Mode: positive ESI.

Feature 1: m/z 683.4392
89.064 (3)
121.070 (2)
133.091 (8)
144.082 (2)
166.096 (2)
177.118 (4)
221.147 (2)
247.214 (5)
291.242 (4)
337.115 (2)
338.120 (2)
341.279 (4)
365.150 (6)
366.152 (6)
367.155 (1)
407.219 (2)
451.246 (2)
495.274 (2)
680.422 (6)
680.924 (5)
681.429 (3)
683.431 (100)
Best ion formula, uncertain: C35H64NaO11+. A better scan would help confirm this. Elutes at 6.9 min.

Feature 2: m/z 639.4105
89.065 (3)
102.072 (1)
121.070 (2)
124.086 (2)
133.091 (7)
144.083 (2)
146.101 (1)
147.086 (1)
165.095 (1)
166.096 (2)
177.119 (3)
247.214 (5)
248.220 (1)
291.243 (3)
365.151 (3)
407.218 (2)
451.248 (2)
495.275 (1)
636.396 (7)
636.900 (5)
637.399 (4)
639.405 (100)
Best ion formula, uncertain: C33H60NaO10+. A better scan would help confirm this. Elutes at 7.0 min.

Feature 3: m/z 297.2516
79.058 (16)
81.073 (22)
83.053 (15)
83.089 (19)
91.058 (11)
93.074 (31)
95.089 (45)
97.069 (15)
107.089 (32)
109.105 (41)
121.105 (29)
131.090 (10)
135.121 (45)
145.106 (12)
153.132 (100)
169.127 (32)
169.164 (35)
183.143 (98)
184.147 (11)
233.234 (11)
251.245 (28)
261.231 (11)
Precursor loses 2 H2O to 261.231, CH2O2 to 251.245, CH2O2 + H2O to 233.234. Formula: undetermined. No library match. Elutes at 7.1 min.

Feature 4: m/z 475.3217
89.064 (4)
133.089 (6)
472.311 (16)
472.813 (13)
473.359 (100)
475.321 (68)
Best ion formula, uncertain: C27H43N2O5+. The call may need more than this one scan. Elutes at 7.2 min.

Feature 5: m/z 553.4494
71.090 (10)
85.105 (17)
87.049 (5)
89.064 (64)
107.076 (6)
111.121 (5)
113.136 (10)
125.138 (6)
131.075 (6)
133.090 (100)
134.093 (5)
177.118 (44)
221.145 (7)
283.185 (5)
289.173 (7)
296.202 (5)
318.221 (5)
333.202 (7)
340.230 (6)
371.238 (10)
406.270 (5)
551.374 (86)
Best ion formula, uncertain: C28H61N2O8+. This ion alone may not settle the call. Some main peaks are unassigned, so the spectrum may be mixed. Elutes at 7.3 min.

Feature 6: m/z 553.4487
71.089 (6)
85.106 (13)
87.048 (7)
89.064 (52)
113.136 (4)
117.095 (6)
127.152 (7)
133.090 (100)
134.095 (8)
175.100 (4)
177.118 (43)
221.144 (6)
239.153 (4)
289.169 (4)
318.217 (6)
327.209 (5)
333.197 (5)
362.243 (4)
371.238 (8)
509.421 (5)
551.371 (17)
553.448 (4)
Best ion formula, uncertain: C28H61N2O8+. This ion alone may not settle the call. Some main peaks are unassigned, so the spectrum may be mixed. Elutes at 7.3 min.

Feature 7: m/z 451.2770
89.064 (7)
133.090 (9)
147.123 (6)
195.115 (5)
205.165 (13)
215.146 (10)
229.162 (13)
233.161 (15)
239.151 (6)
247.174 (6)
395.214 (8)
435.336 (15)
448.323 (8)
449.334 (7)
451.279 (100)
Best ion formula, uncertain: C27H40NaO4+. This ion alone may not settle the call. Elutes at 7.9 min.

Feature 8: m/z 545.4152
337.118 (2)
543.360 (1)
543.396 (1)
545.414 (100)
Best ion formula, uncertain: C32H58NaO5+. This ion alone may not settle the call. Elutes at 8.0 min.

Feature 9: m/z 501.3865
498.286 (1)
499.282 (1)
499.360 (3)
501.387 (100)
Best ion formula, uncertain: C30H54NaO4+. This ion alone may not settle the call. Elutes at 8.1 min.

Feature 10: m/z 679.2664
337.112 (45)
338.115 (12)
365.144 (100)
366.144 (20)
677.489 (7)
Candidate ion formulas, none certain: C33H43O15+, score 0.10. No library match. Elutes at 8.2 min.

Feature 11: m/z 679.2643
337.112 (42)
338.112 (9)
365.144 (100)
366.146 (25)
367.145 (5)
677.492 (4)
Candidate ion formulas, none certain: C33H43O15+, score 0.23. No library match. Elutes at 8.2 min.

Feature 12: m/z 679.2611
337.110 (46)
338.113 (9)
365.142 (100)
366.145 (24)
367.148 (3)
Candidate ion formulas, none certain: C33H43O15+, score 0.33. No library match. Elutes at 8.7 min.

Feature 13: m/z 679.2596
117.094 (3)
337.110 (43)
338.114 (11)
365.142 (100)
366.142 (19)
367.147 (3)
Formula: undetermined. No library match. Elutes at 9.0 min.

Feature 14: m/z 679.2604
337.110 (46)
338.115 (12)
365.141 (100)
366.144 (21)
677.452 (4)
Candidate ion formulas, none certain: C33H43O15+, score 0.45. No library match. Elutes at 9.1 min.

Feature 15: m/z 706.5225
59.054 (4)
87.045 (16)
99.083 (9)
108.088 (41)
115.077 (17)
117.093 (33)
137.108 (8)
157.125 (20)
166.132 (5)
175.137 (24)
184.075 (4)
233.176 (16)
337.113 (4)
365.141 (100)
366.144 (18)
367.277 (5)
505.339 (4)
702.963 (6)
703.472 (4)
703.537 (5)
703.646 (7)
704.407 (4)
Fragments with one fitting formula: 137.108 C8H13N2+, 87.045 C4H7O2+. Formula: undetermined. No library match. Elutes at 9.2 min.

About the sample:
Species: Homo sapiens
MS platform: maXis
Preparation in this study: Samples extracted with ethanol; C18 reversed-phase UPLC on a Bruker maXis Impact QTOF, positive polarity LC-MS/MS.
Clinical group: healthy late preterm infant
Material: skin swab
Method: C18 RP-UPLC maXis Impact positive mode
Accession: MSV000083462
